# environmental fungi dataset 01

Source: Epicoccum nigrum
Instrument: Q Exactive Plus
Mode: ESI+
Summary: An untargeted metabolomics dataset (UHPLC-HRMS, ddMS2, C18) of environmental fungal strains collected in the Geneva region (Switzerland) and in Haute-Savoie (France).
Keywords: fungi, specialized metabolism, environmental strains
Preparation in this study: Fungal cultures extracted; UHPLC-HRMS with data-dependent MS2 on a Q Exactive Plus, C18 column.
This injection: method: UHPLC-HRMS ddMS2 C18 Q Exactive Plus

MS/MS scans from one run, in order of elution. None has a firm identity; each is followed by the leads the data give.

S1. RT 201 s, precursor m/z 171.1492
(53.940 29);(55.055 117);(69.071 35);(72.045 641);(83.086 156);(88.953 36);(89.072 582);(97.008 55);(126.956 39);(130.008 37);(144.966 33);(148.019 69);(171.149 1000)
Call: Low-mass fragments fit 89.072 C3H9N2O+, 83.086 C6H11+. No formula scored well. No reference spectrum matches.

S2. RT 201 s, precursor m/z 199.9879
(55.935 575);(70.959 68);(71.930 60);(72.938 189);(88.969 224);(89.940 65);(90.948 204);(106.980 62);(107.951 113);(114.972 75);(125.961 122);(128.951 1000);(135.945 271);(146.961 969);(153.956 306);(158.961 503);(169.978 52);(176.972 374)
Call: Likely inorganic or metal-containing ion. Confidence 0.80.

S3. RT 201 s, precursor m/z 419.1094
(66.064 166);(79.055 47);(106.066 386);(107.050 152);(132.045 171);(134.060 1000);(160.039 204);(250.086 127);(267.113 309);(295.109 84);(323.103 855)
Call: Low-mass fragments fit 107.050 C7H7O+, 106.066 C7H8N+. No formula scored well. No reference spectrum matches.

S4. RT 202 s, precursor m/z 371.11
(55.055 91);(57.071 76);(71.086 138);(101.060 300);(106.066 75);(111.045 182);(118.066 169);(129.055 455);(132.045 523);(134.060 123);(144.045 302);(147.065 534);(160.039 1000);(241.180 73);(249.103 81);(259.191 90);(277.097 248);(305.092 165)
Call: Likely metal adduct ion. Confidence 0.53.

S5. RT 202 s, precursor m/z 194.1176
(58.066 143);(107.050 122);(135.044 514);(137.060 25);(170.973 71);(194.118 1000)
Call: Low-mass fragments fit 107.050 C7H7O+. No formula scored well. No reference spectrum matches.

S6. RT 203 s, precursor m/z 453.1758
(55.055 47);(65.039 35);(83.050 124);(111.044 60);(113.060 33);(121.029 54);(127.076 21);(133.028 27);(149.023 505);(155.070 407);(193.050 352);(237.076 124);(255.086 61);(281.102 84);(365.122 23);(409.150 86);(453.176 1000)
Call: Low-mass fragments fit 155.070 C8H11O3+, 149.023 C8H5O3+, 113.060 C6H9O2+, 111.044 C6H7O2+, 83.050 C5H7O+. Commonly read as 149.023 (phthalate), though other structures fit. No formula scored well. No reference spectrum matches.

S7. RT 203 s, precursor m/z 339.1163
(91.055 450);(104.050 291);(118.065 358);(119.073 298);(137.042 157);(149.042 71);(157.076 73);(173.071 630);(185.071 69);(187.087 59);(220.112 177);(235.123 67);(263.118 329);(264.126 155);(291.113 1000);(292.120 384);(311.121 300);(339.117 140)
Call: Low-mass fragments fit 173.071 C10H9N2O+, 157.076 C10H9N2+, 118.065 C8H8N+, 104.050 C7H6N+, 91.055 C7H7+. Commonly read as 91.055 (benzyl or tropylium), though other structures fit. No formula scored well. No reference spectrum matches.

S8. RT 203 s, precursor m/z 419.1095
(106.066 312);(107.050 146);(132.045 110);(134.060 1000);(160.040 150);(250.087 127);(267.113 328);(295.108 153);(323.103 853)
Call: Low-mass fragments fit 107.050 C7H7O+, 106.066 C7H8N+. No formula scored well. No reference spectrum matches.

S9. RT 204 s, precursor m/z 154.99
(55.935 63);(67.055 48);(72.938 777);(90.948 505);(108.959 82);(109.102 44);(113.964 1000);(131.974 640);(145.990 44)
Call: Likely inorganic or metal-containing ion. Confidence 0.80.

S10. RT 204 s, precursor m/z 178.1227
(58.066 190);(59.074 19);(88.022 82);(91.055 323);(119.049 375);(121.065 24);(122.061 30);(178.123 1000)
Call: Low-mass fragments fit 122.061 C7H8NO+, 121.065 C8H9O+, 91.055 C7H7+. Commonly read as 91.055 (benzyl or tropylium), though other structures fit. No formula scored well. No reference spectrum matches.

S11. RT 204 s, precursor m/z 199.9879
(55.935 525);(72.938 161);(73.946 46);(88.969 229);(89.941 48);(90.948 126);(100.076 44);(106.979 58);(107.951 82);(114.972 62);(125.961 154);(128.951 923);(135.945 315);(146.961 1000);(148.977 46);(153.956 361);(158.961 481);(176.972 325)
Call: Likely inorganic or metal-containing ion. Confidence 0.80.

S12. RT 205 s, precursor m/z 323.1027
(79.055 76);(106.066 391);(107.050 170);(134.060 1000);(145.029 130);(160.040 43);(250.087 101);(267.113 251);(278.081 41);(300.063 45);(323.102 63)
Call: Low-mass fragments fit 107.050 C7H7O+, 106.066 C7H8N+. No formula scored well. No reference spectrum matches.

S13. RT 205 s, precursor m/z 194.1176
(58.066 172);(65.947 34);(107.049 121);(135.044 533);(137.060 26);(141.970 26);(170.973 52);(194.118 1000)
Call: Low-mass fragments fit 107.049 C7H7O+. No formula scored well. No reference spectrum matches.

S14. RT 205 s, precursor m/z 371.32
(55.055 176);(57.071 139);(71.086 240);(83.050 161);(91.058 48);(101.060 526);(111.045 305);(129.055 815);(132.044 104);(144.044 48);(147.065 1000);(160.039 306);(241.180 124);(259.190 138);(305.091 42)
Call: Low-mass fragments fit 147.065 C6H11O4+, 132.044 C8H6NO+, 129.055 C6H9O3+, 111.045 C6H7O2+, 101.060 C5H9O2+, 83.050 C5H7O+. No formula scored well. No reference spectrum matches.

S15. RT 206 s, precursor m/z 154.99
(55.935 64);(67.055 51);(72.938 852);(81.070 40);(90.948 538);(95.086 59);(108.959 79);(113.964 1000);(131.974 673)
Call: Likely inorganic or metal-containing ion. Confidence 0.80.

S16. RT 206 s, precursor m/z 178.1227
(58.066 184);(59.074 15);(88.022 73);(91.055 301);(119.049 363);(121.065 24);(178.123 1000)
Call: Low-mass fragments fit 121.065 C8H9O+, 91.055 C7H7+. Commonly read as 91.055 (benzyl or tropylium), though other structures fit. No formula scored well. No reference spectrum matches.

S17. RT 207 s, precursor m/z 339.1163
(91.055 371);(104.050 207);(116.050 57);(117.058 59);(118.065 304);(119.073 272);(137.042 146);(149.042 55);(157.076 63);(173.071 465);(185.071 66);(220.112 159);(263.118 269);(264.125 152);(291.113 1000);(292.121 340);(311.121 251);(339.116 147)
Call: Low-mass fragments fit 157.076 C10H9N2+, 118.065 C8H8N+, 116.050 C8H6N+, 104.050 C7H6N+, 91.055 C7H7+. Commonly read as 91.055 (benzyl or tropylium), though other structures fit. No formula scored well. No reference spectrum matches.

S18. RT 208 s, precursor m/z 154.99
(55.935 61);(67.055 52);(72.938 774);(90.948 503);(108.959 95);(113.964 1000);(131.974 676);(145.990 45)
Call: Likely inorganic or metal-containing ion. Confidence 0.80.

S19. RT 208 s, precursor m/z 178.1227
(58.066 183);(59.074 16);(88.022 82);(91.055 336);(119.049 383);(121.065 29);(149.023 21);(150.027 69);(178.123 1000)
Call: Low-mass fragments fit 121.065 C8H9O+, 91.055 C7H7+. Commonly read as 91.055 (benzyl or tropylium), though other structures fit. No formula scored well. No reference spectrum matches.

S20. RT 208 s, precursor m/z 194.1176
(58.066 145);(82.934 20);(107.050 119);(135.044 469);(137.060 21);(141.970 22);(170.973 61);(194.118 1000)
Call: Low-mass fragments fit 107.050 C7H7O+. No formula scored well. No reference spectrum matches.

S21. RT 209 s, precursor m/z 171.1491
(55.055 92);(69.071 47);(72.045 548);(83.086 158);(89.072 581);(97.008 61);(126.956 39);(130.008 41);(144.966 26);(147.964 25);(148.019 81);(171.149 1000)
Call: Low-mass fragments fit 89.072 C3H9N2O+, 83.086 C6H11+. No formula scored well. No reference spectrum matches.

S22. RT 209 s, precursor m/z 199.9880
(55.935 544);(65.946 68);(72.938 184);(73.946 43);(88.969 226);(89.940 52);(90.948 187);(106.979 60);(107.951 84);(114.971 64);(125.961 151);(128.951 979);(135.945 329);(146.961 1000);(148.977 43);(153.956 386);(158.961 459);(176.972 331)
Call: Likely inorganic or metal-containing ion. Confidence 0.80.

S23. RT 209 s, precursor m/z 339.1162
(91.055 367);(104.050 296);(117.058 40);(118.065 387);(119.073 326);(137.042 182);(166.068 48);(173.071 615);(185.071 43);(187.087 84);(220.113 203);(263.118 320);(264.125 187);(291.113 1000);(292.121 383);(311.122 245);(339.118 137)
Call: Low-mass fragments fit 118.065 C8H8N+, 104.050 C7H6N+, 91.055 C7H7+. Commonly read as 91.055 (benzyl or tropylium), though other structures fit. No formula scored well. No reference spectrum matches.

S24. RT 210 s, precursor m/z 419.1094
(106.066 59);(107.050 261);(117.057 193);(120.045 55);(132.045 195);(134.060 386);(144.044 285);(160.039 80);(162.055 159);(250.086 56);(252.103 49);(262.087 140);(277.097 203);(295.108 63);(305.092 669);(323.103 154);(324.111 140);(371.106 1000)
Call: Low-mass fragments fit 107.050 C7H7O+, 106.066 C7H8N+. No formula scored well. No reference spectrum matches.

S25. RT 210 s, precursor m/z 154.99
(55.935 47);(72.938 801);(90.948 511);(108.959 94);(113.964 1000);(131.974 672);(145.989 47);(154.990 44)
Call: Likely inorganic or metal-containing ion. Confidence 0.80.
